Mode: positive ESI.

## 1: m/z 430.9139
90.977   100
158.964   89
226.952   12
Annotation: Probably not a sample metabolite as such: salt cluster ion, C6H6O12Na7+. RT = 0.7 min

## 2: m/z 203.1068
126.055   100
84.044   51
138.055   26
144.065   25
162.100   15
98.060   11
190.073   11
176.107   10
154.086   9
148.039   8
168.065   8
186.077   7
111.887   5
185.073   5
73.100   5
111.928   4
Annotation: Composition C13H15O2+; not identified further. A better scan would help confirm this. Some main peaks are unassigned, so the spectrum may be mixed. RT = 1.0 min

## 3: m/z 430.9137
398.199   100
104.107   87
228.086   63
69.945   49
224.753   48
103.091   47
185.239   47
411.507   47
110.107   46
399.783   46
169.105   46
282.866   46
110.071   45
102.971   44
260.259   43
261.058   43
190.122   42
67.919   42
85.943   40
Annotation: Probably not a sample metabolite as such: salt cluster ion, C6H6O12Na7+. A better scan would help confirm this. RT = 0.8 min

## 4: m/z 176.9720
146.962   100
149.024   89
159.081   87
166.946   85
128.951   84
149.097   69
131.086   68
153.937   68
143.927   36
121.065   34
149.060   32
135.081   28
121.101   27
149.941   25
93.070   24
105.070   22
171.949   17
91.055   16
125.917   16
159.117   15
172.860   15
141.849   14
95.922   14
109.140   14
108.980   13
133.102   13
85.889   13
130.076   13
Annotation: Likely inorganic or metal-containing ion. A better scan would help confirm this. RT = 0.6 min

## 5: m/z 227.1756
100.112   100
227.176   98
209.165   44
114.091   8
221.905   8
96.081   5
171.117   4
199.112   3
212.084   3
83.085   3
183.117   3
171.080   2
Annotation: Precursor loses H2O to 209.165. Likely formula C12H22N2O2 ([M+H]+, ion C12H23N2O2+). RT = 0.6 min.
Structure candidates for C12H22N2O2 [M+H]+, most likely first: 1,8-diazacyclotetradecane-2,7-dione, O=C1CCCCC(=O)NCCCCCCN1 0.44 | none of these 0.56

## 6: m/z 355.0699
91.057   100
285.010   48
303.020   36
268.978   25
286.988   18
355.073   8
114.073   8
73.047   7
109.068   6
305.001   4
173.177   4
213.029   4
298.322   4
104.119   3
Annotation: Likely siloxane background ion. A better scan would help confirm this. RT = 0.2 min

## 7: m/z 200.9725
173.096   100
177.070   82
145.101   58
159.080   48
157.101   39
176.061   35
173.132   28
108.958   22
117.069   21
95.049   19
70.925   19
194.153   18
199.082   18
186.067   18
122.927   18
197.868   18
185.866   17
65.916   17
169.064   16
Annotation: Likely inorganic or metal-containing ion. A better scan would help confirm this. RT = 0.6 min

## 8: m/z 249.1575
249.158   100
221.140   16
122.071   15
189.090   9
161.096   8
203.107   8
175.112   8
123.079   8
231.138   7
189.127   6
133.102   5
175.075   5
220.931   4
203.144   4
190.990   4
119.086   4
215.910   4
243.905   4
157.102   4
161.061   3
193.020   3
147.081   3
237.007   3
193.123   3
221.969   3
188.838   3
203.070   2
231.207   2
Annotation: Composition C12H22N2NaO2+; not identified further. Another ion of the same compound would help confirm this. RT = 0.6 min

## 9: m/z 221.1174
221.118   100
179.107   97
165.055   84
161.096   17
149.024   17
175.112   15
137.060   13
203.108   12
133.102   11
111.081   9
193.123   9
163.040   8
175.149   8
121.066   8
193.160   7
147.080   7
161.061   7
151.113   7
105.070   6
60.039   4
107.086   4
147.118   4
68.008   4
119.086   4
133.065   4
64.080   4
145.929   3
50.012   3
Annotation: Precursor loses C2H2O to 179.107, CH2O2 to 175.112, C4H8 to 165.055, C2H4O2 to 161.096. Likely formula C13H16O3 ([M+H]+, ion C13H17O3+). RT = 0.1 min

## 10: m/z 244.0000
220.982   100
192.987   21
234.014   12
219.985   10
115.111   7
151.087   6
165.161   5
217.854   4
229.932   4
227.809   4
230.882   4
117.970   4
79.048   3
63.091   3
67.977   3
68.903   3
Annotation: Likely inorganic or metal-containing ion. RT = 0.7 min

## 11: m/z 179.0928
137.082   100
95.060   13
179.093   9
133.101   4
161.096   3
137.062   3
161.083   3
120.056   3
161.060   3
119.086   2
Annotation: Precursor loses C2H2O to 137.082. Likely formula C8H10N4O ([M+H]+, ion C8H11N4O+). RT = 0.1 min

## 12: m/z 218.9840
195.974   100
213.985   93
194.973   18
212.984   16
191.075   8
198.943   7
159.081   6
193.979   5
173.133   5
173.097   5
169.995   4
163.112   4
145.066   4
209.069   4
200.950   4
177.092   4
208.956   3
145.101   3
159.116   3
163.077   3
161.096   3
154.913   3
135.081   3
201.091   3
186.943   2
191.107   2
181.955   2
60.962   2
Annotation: Likely inorganic or metal-containing ion. RT = 0.7 min

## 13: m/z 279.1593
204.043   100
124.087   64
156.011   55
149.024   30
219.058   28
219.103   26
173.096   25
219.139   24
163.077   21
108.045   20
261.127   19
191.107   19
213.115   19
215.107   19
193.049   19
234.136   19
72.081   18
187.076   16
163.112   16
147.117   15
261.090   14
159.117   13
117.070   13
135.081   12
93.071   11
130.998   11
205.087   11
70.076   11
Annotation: Precursor loses C2H4O2 to 219.139, C5H8O4 to 147.117. Fragment formulas: 215.107 C14H15O2+, 193.049 C10H9O4+, 191.107 C12H15O2+, 173.096 C12H13O+, 163.112 C11H15O+, 149.024 C8H5O3+. Tentative composition C16H23O4+. RT = 1.0 min

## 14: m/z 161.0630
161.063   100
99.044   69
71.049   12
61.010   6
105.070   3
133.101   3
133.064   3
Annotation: Tentative composition C7H13O2S+. RT = 1.1 min.
Structure candidates for C7H13O2S [M]+, most likely first: [(E)-4-methoxy-4-oxobut-2-enyl]-dimethylsulfanium, COC(=O)C=CC[S+](C)C 0.10 | C=C(C[S+](C)C)C(=O)OC (in silico) 0.05 | CC(=O)C(=O)CC[S+](C)C (in silico) 0.04 | none of these 0.81

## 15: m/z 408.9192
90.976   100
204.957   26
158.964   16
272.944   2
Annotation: Likely inorganic or metal-containing ion. RT = 0.7 min

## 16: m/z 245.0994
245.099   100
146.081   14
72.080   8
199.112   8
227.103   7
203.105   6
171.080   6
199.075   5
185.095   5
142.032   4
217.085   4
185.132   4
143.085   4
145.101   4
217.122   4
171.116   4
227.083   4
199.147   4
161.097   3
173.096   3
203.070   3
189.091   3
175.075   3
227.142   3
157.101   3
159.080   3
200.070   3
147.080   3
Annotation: Fragments with one fitting formula: 157.101 C12H13+, 145.101 C11H13+, 72.080 C4H10N+. RT = 0.9 min

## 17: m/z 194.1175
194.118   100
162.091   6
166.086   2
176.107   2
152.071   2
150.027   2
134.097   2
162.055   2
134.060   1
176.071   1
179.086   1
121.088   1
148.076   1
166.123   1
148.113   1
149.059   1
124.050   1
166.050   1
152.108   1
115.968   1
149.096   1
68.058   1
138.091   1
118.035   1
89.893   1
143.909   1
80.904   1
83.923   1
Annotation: Precursor loses H2O to 176.107, C2H4 to 166.086, CH4O to 162.091, C3H6 to 152.071. Likely formula C11H15NO2 ([M+H]+, ion C11H16NO2+). RT = 1.0 min

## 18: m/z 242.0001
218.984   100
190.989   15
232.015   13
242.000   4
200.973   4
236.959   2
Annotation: Likely inorganic or metal-containing ion. RT = 0.6 min

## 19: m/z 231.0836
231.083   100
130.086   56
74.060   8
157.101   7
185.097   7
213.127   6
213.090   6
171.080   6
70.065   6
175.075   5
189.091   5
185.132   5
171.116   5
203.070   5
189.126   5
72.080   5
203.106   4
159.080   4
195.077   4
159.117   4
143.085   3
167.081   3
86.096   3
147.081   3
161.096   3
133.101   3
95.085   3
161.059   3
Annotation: Tentative composition C8H16NaO6+. The call may need more than this one scan. RT = 1.1 min

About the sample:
Source given for the study: environmental samples
Acquired on: Q Exactive
Preparation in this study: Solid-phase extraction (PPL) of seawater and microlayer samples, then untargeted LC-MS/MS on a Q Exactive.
Material: total organic matter
Extract: solid-phase extraction (PPL)
Setting: seaspray mesocosm
Data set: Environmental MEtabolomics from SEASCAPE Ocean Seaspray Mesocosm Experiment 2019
